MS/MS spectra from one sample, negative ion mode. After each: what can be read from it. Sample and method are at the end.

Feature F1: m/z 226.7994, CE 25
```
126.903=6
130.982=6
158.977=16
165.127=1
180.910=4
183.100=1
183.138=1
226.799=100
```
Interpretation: Reads as inorganic or metal-containing ion. Retention time: 161 s.

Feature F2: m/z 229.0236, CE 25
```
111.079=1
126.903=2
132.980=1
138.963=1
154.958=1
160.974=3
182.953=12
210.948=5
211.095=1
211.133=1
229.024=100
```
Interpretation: Reads as inorganic or metal-containing ion. Retention time: 161 s.

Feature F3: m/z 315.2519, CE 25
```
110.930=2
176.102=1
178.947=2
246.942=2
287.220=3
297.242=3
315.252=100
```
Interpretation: Tentative composition C18H35O4-. This scan alone may not settle the call. Retention time: 162 s.

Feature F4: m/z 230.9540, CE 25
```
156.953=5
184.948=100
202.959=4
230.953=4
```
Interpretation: Reads as inorganic or metal-containing ion. Retention time: 162 s.

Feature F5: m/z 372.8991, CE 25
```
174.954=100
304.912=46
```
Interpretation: Reads as inorganic or metal-containing ion. Retention time: 162 s.

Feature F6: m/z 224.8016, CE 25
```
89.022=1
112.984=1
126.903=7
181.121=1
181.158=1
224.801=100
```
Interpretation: Reads as inorganic or metal-containing ion. This scan alone may not settle the call. Retention time: 163 s.

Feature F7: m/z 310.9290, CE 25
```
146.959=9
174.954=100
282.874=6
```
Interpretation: Reads as inorganic or metal-containing ion. Retention time: 163 s.

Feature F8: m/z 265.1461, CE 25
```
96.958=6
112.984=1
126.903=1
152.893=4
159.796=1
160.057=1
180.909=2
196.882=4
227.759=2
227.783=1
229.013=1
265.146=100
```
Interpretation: Reads as inorganic or metal-containing ion. Retention time: 163 s.

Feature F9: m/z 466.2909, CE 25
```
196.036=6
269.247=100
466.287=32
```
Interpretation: Probably LPE 17:0, C22H46NO7P, as [M-H]-. Retention time: 163 s.
Fragment ions: 466.287 precursor; 269.247 C17H33O2-; 196.036 C5H11NO5P-

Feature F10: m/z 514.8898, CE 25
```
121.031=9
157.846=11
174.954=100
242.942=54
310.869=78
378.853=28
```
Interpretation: Reads as inorganic or metal-containing ion. Retention time: 164 s.

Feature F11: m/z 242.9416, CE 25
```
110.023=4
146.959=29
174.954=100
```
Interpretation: Reads as inorganic or metal-containing ion. Retention time: 164 s.

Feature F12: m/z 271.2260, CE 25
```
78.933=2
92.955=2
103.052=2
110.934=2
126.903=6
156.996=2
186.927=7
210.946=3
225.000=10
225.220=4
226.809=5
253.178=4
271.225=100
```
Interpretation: Tentative composition C16H31O3-. Retention time: 165 s.

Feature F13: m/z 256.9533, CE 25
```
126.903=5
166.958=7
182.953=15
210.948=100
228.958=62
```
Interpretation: Reads as inorganic or metal-containing ion. Retention time: 165 s.

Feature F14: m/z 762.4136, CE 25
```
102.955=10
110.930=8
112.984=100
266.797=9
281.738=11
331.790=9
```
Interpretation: Tentative composition C35H66NNaO13P-. Another ion of the same compound would help confirm this. Retention time: 166 s.
Fragment ions: 112.984 C2H2NaO4-; 102.955 HNaO3P-

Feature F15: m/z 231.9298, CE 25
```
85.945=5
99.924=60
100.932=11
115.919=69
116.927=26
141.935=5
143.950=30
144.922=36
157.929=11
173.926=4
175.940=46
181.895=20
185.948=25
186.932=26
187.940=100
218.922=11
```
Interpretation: Reads as inorganic or metal-containing ion. Retention time: 167 s.

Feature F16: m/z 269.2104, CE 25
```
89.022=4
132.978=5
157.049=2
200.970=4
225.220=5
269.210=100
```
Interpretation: Tentative composition C16H29O3-. Retention time: 168 s.

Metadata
Acquired on: Thermo Q Exactive Plus Orbitrap
Sample metadata: run type: pooled QC; method: negative mode, reversed phase C18; chromatography: Reversed phase; ACQUITY UPLC CSH C18 (100 x 2.1mm,1.7um); material: Liver
Data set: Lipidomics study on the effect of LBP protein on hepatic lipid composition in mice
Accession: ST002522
